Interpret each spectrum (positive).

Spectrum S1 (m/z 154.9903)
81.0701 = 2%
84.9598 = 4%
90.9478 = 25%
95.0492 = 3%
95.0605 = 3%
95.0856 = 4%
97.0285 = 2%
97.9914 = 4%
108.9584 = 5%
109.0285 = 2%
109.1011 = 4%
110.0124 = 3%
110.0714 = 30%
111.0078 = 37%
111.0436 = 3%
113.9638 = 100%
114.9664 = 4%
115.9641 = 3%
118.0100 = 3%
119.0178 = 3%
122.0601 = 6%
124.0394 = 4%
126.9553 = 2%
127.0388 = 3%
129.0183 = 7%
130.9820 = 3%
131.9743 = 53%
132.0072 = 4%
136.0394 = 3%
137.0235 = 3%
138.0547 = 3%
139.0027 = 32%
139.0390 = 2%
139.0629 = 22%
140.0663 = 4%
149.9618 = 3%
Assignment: Probably not a sample metabolite as such: iron adduct ion, FeC4H7N2O+. Confidence 0.85. tR 36 s.

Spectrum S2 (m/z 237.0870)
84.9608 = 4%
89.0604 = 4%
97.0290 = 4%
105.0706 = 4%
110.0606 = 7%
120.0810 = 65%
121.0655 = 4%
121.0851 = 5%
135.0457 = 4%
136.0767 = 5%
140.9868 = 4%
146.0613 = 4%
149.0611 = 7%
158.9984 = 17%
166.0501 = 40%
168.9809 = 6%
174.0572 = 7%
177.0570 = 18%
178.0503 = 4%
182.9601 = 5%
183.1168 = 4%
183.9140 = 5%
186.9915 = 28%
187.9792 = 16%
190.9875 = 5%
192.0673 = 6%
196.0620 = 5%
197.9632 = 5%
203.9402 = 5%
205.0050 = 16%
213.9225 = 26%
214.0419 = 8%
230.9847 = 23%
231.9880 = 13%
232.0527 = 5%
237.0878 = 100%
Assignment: Ion formula C11H13N2O4+; adduct and structure open. This scan alone may not settle the call. tR 37 s.

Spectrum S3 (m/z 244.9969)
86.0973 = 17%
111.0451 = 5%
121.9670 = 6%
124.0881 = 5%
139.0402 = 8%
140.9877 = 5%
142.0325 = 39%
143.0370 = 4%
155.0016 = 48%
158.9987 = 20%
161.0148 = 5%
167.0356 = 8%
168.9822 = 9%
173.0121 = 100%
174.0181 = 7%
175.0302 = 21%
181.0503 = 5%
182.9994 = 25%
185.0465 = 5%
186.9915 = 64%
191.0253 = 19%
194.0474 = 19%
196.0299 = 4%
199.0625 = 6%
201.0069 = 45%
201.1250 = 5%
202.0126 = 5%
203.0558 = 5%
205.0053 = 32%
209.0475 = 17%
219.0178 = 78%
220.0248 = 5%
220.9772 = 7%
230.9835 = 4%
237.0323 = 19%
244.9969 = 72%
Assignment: Reads as metal adduct ion. Confidence 0.51. tR 37 s.

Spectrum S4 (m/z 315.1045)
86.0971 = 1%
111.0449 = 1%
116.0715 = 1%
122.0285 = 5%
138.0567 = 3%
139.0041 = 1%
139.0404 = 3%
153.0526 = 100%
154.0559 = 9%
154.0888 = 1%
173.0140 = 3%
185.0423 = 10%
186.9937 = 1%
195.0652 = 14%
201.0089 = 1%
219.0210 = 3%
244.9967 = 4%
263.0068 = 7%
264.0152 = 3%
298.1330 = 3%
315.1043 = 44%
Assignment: C12H20NaO8+; most likely C12H20O8 as [M+Na]+. No structure assigned. This scan alone may not settle the call. Confidence 0.71. tR 38 s.
Annotated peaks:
- 153.0526 C6H10NaO3+
- 185.0423 C6H10NaO5+
- 195.0652 C10H11O4+
- 315.1043 C12H20NaO8+ precursor

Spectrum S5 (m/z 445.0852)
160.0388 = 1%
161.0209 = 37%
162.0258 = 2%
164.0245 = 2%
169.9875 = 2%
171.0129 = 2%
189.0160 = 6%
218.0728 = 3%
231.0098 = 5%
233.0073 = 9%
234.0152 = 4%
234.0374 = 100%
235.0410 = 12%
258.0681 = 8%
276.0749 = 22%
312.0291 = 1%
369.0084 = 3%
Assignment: Best ion formula, uncertain: C18H18N2NaO10+. Confidence 0.89. tR 38 s.
Annotated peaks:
- 161.0209 C7H6NaO3+
- 189.0160 C8H6NaO4+
- 231.0098 C3H7N2O10+
- 234.0374 C9H9NNaO5+

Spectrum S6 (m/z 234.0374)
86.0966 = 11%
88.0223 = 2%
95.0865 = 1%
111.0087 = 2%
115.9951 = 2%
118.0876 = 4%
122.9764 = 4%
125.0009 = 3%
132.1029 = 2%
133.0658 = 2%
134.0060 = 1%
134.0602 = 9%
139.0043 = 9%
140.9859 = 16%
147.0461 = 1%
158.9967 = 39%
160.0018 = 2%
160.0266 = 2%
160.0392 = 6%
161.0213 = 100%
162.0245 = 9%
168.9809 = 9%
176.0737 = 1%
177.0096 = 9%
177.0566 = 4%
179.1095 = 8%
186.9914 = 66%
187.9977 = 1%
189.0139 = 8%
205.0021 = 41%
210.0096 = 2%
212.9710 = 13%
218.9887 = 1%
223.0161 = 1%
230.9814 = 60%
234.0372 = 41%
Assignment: Ion formula C9H9NNaO5+; adduct and structure open. This ion alone may not settle the call. Some main peaks are unassigned, so the spectrum may be mixed. tR 38 s.

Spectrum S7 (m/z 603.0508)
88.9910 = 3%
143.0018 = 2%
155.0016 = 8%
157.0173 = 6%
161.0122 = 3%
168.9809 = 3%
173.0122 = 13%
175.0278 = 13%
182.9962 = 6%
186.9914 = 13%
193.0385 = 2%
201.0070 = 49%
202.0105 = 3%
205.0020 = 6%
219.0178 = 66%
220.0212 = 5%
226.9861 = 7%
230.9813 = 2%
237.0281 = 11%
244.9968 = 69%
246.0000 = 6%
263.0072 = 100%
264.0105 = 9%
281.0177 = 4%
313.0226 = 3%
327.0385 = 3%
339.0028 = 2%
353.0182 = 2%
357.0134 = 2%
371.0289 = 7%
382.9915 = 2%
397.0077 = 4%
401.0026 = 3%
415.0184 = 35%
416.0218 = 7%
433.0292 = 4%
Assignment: Candidate ion formulas, none certain: C24H21NaO15P+, score 0.18; C19H25O18P2+, score 0.14. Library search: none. tR 39 s.

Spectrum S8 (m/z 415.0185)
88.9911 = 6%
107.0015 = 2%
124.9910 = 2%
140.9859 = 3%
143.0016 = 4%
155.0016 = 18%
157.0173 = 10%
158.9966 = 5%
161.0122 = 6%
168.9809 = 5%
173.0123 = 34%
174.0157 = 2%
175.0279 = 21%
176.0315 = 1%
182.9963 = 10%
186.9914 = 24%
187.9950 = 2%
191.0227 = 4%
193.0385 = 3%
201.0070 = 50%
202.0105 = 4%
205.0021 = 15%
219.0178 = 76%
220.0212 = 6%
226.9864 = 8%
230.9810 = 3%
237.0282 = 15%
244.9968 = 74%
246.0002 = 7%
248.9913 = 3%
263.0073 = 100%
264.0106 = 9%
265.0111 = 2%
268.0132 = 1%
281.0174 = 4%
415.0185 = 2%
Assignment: Reads as metal adduct ion. Confidence 0.69. tR 39 s.

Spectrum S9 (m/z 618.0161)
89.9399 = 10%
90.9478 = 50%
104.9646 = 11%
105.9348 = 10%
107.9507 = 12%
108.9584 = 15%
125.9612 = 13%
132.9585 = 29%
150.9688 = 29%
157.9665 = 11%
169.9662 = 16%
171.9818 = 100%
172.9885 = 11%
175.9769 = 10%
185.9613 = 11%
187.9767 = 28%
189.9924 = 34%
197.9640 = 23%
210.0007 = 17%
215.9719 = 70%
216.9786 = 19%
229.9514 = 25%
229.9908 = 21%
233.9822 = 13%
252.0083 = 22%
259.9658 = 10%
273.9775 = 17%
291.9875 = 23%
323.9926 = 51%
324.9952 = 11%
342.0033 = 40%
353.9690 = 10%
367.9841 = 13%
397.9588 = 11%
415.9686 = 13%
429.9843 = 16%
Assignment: Reads as inorganic or metal-containing ion. Confidence 0.80. tR 40 s.

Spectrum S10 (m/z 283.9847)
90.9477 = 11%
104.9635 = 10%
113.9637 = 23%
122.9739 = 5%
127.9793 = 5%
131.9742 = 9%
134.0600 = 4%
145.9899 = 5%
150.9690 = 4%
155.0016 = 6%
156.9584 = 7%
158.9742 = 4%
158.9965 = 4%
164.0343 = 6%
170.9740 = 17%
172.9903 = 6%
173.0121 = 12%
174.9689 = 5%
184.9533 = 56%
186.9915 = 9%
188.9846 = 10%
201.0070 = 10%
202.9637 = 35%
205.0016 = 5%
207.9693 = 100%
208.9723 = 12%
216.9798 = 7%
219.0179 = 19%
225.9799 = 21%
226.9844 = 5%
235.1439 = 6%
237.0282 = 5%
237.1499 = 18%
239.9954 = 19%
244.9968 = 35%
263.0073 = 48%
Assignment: Reads as inorganic or metal-containing ion. Confidence 0.80. tR 40 s.

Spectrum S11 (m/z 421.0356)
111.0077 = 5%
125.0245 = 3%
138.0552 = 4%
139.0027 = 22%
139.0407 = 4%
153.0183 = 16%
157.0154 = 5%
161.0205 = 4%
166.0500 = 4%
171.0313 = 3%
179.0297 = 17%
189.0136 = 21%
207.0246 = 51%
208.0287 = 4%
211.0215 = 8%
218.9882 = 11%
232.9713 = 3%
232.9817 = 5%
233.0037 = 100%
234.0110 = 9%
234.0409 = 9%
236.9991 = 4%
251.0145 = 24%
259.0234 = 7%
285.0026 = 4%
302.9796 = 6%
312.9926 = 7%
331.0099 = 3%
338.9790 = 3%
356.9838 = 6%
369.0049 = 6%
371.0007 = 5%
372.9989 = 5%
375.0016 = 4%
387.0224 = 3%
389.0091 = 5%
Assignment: Candidate ion formulas, none certain: C14H17N2O9S2+, score 0.16. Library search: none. tR 40 s.

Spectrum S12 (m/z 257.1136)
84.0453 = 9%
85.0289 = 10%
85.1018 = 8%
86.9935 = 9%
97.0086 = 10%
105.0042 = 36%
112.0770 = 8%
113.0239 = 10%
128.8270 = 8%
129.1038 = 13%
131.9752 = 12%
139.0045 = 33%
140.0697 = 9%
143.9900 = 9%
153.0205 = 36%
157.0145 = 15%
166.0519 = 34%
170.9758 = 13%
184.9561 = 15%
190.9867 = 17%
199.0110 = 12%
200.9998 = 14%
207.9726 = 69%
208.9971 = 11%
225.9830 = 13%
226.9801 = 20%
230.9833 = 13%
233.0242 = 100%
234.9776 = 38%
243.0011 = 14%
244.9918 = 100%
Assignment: Best ion formula, uncertain: C11H17N2O5+. This scan alone may not settle the call. Some main peaks are unassigned, so the spectrum may be mixed. tR 40 s.

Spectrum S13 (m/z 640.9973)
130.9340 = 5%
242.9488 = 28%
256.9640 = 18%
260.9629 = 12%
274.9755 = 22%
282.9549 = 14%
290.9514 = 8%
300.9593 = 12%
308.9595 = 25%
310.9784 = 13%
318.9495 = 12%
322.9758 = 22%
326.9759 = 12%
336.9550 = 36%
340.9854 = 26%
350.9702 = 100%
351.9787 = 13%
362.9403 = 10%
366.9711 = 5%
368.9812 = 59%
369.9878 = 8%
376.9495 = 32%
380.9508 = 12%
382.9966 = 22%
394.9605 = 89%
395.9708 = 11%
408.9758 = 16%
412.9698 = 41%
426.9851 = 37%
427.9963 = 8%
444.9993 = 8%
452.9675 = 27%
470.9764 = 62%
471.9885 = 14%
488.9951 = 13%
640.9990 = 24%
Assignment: Reads as inorganic or metal-containing ion. Confidence 0.80. tR 41 s.

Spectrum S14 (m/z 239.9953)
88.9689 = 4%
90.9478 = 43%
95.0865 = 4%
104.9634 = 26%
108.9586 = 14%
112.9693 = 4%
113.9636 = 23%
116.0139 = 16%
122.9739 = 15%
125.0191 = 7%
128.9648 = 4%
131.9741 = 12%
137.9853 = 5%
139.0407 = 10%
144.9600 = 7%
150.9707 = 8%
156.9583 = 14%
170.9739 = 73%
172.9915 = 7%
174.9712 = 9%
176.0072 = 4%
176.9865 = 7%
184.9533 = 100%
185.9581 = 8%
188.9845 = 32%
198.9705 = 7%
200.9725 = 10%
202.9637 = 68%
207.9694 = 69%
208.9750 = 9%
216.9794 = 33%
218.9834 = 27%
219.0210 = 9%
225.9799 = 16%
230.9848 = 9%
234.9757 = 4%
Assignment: Reads as inorganic or metal-containing ion. Confidence 0.80. tR 41 s.

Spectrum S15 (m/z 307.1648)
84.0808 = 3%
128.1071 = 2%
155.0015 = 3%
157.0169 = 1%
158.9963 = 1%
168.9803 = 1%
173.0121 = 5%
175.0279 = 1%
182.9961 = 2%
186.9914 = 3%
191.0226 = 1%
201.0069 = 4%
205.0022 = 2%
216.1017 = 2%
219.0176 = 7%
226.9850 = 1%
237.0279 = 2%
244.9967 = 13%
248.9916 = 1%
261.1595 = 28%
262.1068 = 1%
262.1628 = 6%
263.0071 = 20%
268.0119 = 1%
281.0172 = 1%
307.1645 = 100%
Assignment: Probably not a sample metabolite as such: calcium adduct ion, CaC10H27N4O4+. Confidence 0.60. tR 41 s.

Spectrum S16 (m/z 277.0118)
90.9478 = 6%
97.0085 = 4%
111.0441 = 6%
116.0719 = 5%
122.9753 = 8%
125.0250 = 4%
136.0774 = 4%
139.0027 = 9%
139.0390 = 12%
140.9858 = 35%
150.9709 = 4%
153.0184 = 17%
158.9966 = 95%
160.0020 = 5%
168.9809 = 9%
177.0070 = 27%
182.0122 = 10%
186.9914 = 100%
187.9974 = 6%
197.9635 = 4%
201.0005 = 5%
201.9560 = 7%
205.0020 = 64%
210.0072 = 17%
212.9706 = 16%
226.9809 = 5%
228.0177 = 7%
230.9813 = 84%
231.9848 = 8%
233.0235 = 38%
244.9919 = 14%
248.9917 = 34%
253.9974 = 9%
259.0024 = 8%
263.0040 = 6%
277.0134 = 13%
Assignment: Small ions: 139.0390 C7H7O3+, 111.0441 C6H7O2+. No confident formula. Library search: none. tR 41 s.

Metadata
Organism or sample type: Zea mays with Bacillus subtilis
Mass spectrometer: Q-Exactive
Preparation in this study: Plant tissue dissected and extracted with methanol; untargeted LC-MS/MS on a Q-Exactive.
Treatment: Bacillus subtilis inoculation
Extract: methanol
Material: corn plant tissue
Dataset: Corn-Bacillus Interaction V
MassIVE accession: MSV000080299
